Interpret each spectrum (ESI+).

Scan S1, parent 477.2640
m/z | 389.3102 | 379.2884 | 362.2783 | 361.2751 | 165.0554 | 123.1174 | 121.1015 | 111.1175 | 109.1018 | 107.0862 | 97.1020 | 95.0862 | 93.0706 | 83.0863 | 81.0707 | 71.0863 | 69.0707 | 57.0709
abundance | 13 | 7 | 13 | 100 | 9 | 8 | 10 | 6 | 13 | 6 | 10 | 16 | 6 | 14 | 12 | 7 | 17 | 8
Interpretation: By mass alone: 123.1174 C9H15+, 111.1175 C8H15+, 109.1018 C8H13+, 107.0862 C8H11+, 97.1020 C7H13+, 95.0862 C7H11+, 93.0706 C7H9+, 83.0863 C6H11+, 81.0707 C6H9+, 71.0863 C5H11+, 69.0707 C5H9+, 57.0709 C4H9+. Retention 477 s.

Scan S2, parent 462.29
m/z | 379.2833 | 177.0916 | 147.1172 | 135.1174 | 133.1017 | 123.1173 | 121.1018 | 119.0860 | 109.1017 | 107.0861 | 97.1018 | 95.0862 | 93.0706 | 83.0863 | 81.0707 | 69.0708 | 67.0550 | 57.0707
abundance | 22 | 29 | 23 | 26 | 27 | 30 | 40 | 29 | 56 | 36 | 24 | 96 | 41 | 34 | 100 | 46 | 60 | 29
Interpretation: By mass alone: 123.1173 C9H15+, 119.0860 C9H11+, 109.1017 C8H13+, 107.0861 C8H11+, 97.1018 C7H13+, 95.0862 C7H11+, 93.0706 C7H9+, 83.0863 C6H11+, 81.0707 C6H9+, 69.0708 C5H9+, 67.0550 C5H7+, 57.0707 C4H9+. Retention 477 s.

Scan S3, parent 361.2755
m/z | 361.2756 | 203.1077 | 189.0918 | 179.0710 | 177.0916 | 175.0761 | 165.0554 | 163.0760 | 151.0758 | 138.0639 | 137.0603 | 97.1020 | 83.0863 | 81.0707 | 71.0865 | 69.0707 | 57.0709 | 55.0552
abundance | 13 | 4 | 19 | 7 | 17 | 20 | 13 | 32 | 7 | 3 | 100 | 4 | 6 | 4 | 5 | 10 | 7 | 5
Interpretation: By mass alone: 83.0863 C6H11+, 69.0707 C5H9+, 57.0709 C4H9+, 55.0552 C4H7+. Retention 479 s.

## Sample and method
Sample origin: Euphorbiaceae
MS platform: Q-Exactive Plus
Study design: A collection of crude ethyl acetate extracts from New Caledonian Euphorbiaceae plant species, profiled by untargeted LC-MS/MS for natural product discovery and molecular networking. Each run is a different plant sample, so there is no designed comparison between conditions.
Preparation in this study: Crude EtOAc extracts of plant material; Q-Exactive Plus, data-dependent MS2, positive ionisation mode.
Sample: material: plant crude extract; setting: New Caledonia; extract: ethyl acetate; method: Q-Exactive Plus, ddMS2, positive mode
Study: New Caledonian Euphorbiaceae part1
